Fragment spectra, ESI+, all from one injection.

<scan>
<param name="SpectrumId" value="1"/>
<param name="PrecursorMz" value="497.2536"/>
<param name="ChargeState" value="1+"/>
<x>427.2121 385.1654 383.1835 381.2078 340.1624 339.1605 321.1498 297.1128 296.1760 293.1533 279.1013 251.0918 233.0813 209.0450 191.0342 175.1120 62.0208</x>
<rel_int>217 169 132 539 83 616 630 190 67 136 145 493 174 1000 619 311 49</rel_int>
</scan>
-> Tentative composition C29H37O7+. Retention 327 s.
Peak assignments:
175.1120 C12H15O+
191.0342 C10H7O4+
209.0450 C10H9O5+
233.0813 C13H13O4+
251.0918 C13H15O5+
279.1013 C18H15O3+
293.1533 C20H21O2+
297.1128 C18H17O4+
321.1498 C21H21O3+
339.1605 C21H23O4+
381.2078 C24H29O4+
385.1654 C22H25O6+
427.2121 C25H31O6+

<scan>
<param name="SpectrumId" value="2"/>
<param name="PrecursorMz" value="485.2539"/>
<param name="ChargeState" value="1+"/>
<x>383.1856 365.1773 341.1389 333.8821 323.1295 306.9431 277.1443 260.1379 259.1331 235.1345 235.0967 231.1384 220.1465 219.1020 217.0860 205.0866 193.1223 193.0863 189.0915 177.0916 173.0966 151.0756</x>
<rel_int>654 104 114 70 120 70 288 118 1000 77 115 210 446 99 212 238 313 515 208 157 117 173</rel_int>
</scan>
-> Likely formula C28H36O7 ([M+H]+, ion C28H37O7+). Retention 325 s.
Peak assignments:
151.0756 C9H11O2+
173.0966 C12H13O+
177.0916 C11H13O2+
189.0915 C12H13O2+
193.0863 C11H13O3+
193.1223 C12H17O2+
205.0866 C12H13O3+
217.0860 C13H13O3+
219.1020 C13H15O3+
220.1465 C14H20O2+•
231.1384 C15H19O2+
235.0967 C13H15O4+
235.1345 C14H19O3+
259.1331 C16H19O3+
277.1443 C16H21O4+
323.1295 C20H19O4+
341.1389 C20H21O5+
365.1773 C23H25O4+
383.1856 C23H27O5+
Chance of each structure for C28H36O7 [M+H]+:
CCCc1c(OCCCOc2ccc(C(C)=O)c(OC)c2CCC)ccc2c1OC(C(=O)O)CC2 39%
not listed 61%

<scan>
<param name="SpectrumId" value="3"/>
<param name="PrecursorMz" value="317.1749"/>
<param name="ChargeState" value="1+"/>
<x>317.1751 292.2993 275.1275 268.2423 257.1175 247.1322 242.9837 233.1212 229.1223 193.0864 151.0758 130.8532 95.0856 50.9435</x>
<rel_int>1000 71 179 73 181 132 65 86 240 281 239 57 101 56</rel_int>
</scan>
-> Tentative composition C19H25O4+. Retention 320 s.
Peak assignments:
95.0856 C7H11+
151.0758 C9H11O2+
193.0864 C11H13O3+
229.1223 C15H17O2+
257.1175 C16H17O3+
275.1275 C16H19O4+
317.1751 precursor
Chance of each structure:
Cc1coc2c1C(OC(=O)C(C)C)C1(C)C(C)CCC(O)C1C2=O as [M+H-H2O]+ 30%
Minimolide F, C=C1C(=O)OC2CC(C)C3C(OC(=O)C(C)C)CC4(C)OC34CC12 as [M+H-H2O]+ 3%
Cc1coc2c1C(OC(=O)C(C)C)C1(C)C(=CCCC1C)C2=O as [M+H]+ 3%
not listed 64%

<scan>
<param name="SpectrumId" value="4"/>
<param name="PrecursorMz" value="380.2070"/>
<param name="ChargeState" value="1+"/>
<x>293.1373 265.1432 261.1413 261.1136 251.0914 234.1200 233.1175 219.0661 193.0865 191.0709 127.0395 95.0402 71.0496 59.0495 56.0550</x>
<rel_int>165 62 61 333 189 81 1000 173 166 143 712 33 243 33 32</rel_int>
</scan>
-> Likely formula C20H26O6 ([M+NH4]+, ion C20H30NO6+). Retention 326 s.
Peak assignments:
71.0496 C4H7O+
127.0395 C6H7O3+
191.0709 C11H11O3+
193.0865 C11H13O3+
219.0661 C12H11O4+
233.1175 C14H17O3+
251.0914 C13H15O5+
261.1136 C15H17O4+
265.1432 C15H21O4+

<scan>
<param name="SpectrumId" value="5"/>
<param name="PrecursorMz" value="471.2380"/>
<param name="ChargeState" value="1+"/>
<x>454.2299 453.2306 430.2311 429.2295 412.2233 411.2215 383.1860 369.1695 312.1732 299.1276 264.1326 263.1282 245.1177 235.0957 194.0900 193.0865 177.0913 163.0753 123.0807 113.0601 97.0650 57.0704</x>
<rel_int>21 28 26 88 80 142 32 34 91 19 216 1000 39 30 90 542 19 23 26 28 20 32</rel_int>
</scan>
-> Tentative composition C27H35O7+. Retention 323 s.
Peak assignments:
193.0865 C11H13O3+
263.1282 C15H19O4+
429.2295 C25H33O6+

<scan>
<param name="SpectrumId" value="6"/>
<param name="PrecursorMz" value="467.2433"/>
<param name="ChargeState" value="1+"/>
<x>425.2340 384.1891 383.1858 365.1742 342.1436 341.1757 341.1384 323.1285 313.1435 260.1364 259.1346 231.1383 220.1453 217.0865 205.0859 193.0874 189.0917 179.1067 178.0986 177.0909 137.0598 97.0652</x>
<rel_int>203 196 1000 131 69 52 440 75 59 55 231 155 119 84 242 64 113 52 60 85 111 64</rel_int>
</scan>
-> Likely formula C28H34O6 ([M+H]+, ion C28H35O6+). Retention 326 s.
Peak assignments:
97.0652 C6H9O+
137.0598 C8H9O2+
177.0909 C11H13O2+
179.1067 C11H15O2+
189.0917 C12H13O2+
193.0874 C11H13O3+
205.0859 C12H13O3+
217.0865 C13H13O3+
231.1383 C15H19O2+
259.1346 C16H19O3+
313.1435 C19H21O4+
323.1285 C20H19O4+
341.1384 C20H21O5+
341.1757 C21H25O4+
365.1742 C23H25O4+
383.1858 C23H27O5+
425.2340 C26H33O5+

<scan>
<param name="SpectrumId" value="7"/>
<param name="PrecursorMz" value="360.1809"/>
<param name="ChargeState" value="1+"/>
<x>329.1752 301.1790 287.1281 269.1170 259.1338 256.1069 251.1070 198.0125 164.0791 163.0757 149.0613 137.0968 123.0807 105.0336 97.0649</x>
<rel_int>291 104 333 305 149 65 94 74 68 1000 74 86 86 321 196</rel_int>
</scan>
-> Tentatively Di(propylene glycol) dibenzoate, CC(COCC(C)OC(=O)c1ccccc1)OC(=O)c1ccccc1 or a related isomer (C20H22O5, [M+NH4]+). Retention 318 s.
Peak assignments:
97.0649 C6H9O+
105.0336 C7H5O+
137.0968 C9H13O+
163.0757 C10H11O2+
251.1070 C17H15O2+
259.1338 C16H19O3+
269.1170 C17H17O3+
287.1281 C17H19O4+
Chance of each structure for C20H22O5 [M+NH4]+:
Di(propylene glycol) dibenzoate, CC(COCC(C)OC(=O)c1ccccc1)OC(=O)c1ccccc1 44%
2-(2-benzoyloxypropoxy)propyl benzoate, CC(COC(=O)c1ccccc1)OCC(C)OC(=O)c1ccccc1 16%
3-(3-benzoyloxypropoxy)propyl benzoate, O=C(OCCCOCCCOC(=O)c1ccccc1)c1ccccc1 12%
2-(1-benzoyloxypropan-2-yloxy)propyl benzoate, CC(COC(=O)c1ccccc1)OC(C)COC(=O)c1ccccc1 4%
not listed 24%

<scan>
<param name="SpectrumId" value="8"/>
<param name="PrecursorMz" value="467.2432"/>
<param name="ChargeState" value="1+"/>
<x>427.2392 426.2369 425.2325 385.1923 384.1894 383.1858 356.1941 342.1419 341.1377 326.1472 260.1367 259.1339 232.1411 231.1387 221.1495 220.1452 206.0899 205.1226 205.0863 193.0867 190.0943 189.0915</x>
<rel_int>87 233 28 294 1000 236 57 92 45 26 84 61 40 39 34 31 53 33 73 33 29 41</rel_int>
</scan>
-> Tentative composition C28H35O6+. A better scan would help confirm this. Retention 327 s.

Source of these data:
Species: Homo sapiens
Acquired on: Q Exactive
Preparation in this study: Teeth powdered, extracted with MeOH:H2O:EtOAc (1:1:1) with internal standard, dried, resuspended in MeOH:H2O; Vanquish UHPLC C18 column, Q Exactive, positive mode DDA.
Material: tooth crown (enamel and dentin)
Treatment: peroxymonosulfate bleaching
Method: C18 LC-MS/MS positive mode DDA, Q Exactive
Data set: phase 3 300 human teeth samples
Keywords: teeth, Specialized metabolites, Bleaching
